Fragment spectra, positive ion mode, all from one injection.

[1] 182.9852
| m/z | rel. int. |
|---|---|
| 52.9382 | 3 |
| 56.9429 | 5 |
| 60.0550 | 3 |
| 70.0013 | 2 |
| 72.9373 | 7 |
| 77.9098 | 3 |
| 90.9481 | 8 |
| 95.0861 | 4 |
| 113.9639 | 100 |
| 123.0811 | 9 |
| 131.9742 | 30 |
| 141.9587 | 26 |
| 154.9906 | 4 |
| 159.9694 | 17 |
Reads as inorganic or metal-containing ion. Retention time: 63 s.

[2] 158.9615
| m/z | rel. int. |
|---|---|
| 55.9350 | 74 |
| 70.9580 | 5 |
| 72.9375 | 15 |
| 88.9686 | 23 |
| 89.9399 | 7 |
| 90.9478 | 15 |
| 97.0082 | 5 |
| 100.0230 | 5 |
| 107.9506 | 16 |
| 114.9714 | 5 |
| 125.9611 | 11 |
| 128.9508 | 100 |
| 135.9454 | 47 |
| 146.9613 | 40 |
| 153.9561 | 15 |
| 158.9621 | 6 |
Reads as inorganic or metal-containing ion. Retention time: 64 s.

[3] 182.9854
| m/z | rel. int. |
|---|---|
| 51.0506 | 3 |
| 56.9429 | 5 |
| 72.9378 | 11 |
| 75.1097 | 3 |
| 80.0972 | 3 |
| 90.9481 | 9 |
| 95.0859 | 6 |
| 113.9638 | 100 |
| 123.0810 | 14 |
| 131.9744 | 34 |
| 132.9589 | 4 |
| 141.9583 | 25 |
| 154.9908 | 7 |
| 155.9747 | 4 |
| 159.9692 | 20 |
Reads as inorganic or metal-containing ion. Retention time: 109 s.

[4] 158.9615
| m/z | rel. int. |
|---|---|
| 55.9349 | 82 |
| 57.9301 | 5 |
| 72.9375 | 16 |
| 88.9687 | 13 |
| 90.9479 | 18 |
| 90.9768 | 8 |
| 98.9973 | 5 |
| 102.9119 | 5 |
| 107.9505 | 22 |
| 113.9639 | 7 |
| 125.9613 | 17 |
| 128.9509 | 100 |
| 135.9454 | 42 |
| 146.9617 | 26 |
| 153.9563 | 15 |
Reads as inorganic or metal-containing ion. Retention time: 109 s.

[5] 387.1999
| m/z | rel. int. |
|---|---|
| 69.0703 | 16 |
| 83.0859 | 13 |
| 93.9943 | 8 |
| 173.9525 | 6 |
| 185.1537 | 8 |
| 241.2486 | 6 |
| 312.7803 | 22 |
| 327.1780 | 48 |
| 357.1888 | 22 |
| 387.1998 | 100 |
Likely formula C17H32O8 ([M+Na]+, ion C17H32NaO8+). Another ion of the same compound would help confirm this. Retention time: 325 s.

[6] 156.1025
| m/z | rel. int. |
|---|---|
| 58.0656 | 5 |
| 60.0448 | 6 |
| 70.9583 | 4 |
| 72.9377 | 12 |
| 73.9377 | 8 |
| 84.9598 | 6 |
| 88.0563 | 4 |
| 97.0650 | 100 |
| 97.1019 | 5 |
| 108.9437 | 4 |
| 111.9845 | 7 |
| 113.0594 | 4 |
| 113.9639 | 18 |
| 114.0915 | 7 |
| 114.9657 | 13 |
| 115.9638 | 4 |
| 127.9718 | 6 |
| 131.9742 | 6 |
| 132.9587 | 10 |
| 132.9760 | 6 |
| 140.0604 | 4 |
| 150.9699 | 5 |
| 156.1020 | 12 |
Composition C8H14NO2+; not identified further. This scan alone may not settle the call. Retention time: 614 s.

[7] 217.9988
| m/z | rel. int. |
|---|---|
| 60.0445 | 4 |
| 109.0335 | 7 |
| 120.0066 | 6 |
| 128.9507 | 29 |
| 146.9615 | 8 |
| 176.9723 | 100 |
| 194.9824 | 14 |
Reads as inorganic or metal-containing ion. Retention time: 622 s.

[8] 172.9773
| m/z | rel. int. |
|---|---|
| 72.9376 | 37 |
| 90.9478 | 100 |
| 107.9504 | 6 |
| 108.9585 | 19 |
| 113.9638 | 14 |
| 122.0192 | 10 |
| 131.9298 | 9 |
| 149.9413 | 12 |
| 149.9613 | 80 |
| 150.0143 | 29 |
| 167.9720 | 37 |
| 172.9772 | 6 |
Reads as inorganic or metal-containing ion. Retention time: 634 s.

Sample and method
Acquired on: Q Exactive
Study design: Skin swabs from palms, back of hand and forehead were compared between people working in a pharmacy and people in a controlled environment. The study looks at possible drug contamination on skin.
Sample: run type: blank
Data set: Pharm vs Control Skin study
